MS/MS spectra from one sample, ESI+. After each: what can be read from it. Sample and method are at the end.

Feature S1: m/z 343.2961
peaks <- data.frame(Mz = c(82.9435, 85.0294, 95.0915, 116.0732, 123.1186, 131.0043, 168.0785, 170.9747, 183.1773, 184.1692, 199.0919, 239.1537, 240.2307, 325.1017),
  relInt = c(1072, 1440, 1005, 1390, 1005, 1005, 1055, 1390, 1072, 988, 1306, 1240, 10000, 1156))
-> Ion formula probably C19H39N2O3+. Estimated probability 0.88. Retention 5.5 min.
Assigned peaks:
  85.0294 C4H5O2+
  168.0785 C9H12O3+•
  184.1692 C11H22NO+
  240.2307 C15H30NO+

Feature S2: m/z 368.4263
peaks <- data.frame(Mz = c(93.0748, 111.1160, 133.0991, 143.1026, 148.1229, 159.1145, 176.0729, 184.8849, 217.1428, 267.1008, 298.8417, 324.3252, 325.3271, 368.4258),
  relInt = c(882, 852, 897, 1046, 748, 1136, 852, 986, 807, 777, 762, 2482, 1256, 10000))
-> Ion formula probably C25H54N+. This scan alone may not settle the call. Retention 12.1 min.

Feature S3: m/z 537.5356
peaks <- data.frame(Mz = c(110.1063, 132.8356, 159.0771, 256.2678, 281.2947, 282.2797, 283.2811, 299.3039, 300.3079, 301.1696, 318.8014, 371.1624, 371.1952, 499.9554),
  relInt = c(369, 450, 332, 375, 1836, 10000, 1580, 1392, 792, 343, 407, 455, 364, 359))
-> Ion formula probably C34H69N2O2+. This scan alone may not settle the call. Estimated probability 0.82. Retention 10.7 min.
Assigned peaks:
  281.2947 C18H37N2+
  282.2797 C18H36NO+
  299.3039 C18H39N2O+
Chance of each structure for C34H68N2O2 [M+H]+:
  0.21 N-[2-(hexadecanoylamino)ethyl]hexadecanamide, CCCCCCCCCCCCCCCC(=O)NCCNC(=O)CCCCCCCCCCCCCCC
  0.04 2-hexyl-N-[2-(2-hexyldecanoylamino)ethyl]decanamide, CCCCCCCCC(CCCCCC)C(=O)NCCNC(=O)C(CCCCCC)CCCCCCCC
  0.75 not listed

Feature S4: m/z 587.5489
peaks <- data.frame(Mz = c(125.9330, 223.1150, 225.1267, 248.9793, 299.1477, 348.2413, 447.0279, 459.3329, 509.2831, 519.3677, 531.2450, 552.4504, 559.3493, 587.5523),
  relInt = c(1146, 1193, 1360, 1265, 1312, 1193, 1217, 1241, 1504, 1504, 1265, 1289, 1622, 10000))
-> Ion formula probably C36H72N2NaO2+. This ion alone may not settle the call. Some main peaks are unassigned, so the spectrum may be mixed. Retention 10.6 min.

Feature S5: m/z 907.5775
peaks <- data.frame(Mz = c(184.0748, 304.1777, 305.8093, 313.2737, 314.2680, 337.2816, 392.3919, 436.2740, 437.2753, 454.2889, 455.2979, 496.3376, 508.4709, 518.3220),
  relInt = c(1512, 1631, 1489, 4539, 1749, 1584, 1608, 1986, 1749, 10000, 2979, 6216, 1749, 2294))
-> Ion formula probably C42H89N2O14P2+. This scan alone may not settle the call. Estimated probability 0.82. Retention 6.8 min.
Assigned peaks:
  184.0748 C12H10NO+
  304.1777 C17H24N2O3+•
  313.2737 C19H37O3+
  314.2680 C18H36NO3+
  496.3376 C24H51NO7P+
  508.4709 C32H62NO3+

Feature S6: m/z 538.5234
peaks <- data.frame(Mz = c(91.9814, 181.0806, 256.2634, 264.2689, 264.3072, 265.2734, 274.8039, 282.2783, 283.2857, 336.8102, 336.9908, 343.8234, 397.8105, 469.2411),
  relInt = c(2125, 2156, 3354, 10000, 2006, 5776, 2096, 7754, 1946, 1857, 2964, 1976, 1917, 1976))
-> Unassigned. Retention 12.6 min.

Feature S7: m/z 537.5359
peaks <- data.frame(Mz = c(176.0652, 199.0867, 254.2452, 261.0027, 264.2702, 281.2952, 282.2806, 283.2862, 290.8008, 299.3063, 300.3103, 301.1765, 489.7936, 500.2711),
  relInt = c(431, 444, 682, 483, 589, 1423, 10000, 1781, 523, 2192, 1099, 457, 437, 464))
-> [M+H]+ of C34H68N2O2; a weak lead is N-[2-(hexadecanoylamino)ethyl]hexadecanamide, CCCCCCCCCCCCCCCC(=O)NCCNC(=O)CCCCCCCCCCCCCCC or something close to it. Estimated probability 0.61. Retention 10.8 min.
Assigned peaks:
  264.2702 C18H34N+
  281.2952 C18H37N2+
  282.2806 C18H36NO+
  299.3063 C18H39N2O+
Chance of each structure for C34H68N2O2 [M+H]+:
  0.61 N-[2-(hexadecanoylamino)ethyl]hexadecanamide, CCCCCCCCCCCCCCCC(=O)NCCNC(=O)CCCCCCCCCCCCCCC
  0.39 not listed

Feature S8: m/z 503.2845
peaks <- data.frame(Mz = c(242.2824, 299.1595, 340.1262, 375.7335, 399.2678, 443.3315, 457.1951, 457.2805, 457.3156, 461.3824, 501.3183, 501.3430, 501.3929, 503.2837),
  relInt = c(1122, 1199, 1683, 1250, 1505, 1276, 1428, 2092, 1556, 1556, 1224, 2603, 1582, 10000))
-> Mass differences fit CH2O2 to 457.2805. Retention 13.0 min.

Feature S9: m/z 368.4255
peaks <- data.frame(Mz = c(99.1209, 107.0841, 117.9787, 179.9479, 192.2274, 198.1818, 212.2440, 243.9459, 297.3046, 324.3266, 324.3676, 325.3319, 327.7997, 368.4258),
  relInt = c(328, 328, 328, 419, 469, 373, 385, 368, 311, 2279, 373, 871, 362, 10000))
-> Ion formula probably C25H54N+. This scan alone may not settle the call. Retention 13.1 min.

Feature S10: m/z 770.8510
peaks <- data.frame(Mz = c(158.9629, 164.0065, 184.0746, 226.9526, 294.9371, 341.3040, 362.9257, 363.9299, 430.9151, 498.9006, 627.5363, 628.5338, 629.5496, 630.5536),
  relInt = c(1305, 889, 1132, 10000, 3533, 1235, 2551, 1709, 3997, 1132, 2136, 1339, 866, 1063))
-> Reads as salt cluster ion (C11H7O18F6Na10+). This scan alone may not settle the call. Estimated probability 0.88. Retention 13.2 min.

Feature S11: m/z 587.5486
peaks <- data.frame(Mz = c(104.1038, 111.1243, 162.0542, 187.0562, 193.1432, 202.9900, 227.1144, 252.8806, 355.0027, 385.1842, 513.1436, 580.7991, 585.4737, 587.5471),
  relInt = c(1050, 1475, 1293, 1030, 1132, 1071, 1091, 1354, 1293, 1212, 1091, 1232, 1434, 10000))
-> Ion formula probably C36H72N2NaO2+. This ion alone may not settle the call. Some main peaks are unassigned, so the spectrum may be mixed. Retention 10.6 min.

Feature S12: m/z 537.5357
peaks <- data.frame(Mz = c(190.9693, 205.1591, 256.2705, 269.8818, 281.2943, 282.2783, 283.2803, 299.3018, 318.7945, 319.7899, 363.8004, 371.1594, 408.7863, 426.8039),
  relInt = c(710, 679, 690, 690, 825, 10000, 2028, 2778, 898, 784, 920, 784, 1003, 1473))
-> Ion formula probably C34H69N2O2+. Estimated probability 0.80. Retention 10.6 min.
Assigned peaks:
  205.1591 C14H21O+
  281.2943 C18H37N2+
  282.2783 C18H36NO+
Chance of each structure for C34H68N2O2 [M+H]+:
  0.22 N-[2-(hexadecanoylamino)ethyl]hexadecanamide, CCCCCCCCCCCCCCCC(=O)NCCNC(=O)CCCCCCCCCCCCCCC
  0.04 2-hexyl-N-[2-(2-hexyldecanoylamino)ethyl]decanamide, CCCCCCCCC(CCCCCC)C(=O)NCCNC(=O)C(CCCCCC)CCCCCCCC
  0.74 not listed

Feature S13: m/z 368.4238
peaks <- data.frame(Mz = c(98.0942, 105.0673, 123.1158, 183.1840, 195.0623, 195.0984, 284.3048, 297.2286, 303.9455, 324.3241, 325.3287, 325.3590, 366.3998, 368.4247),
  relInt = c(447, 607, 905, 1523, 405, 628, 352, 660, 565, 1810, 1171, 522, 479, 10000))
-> Ion formula probably C25H54N+. This scan alone may not settle the call. Retention 10.5 min.

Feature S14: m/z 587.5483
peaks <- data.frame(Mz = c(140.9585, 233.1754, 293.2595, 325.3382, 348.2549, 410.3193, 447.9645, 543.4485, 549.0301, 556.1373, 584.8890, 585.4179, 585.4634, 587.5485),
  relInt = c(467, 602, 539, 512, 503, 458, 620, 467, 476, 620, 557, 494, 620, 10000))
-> Ion formula C36H72N2NaO2+; adduct and structure open. This ion alone may not settle the call. Retention 10.8 min.

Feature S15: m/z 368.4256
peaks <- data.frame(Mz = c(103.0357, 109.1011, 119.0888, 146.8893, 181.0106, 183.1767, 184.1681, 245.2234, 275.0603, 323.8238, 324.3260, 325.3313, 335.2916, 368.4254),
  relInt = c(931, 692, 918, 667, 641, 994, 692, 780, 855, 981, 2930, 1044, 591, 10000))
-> Ion formula probably C25H54N+. This scan alone may not settle the call. Retention 9.9 min.

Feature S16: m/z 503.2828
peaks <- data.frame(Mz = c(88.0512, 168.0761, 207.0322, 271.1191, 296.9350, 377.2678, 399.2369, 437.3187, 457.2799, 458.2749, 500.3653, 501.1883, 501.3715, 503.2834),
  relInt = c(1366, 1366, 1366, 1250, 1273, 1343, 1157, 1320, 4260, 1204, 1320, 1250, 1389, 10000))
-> Mass differences fit CH2O2 to 457.2799. By mass alone: 168.0761 C7H10N3O2+. Retention 12.9 min.

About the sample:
Organism: Mus musculus
Acquired on: maXis
Preparation in this study: Tissue and swab extracts in ethanol-water (9:1) or methanol-water (1:1) with sulfa drug internal standards; reverse phase C18 LC-MS, ESI positive, maXis impact HD QTOF.
Sample: sex: female; method: extraction ethanol-water (9:1); C18 positive ESI; health: healthy; extract: ethanol-water (9:1); genotype: specific pathogen free
Data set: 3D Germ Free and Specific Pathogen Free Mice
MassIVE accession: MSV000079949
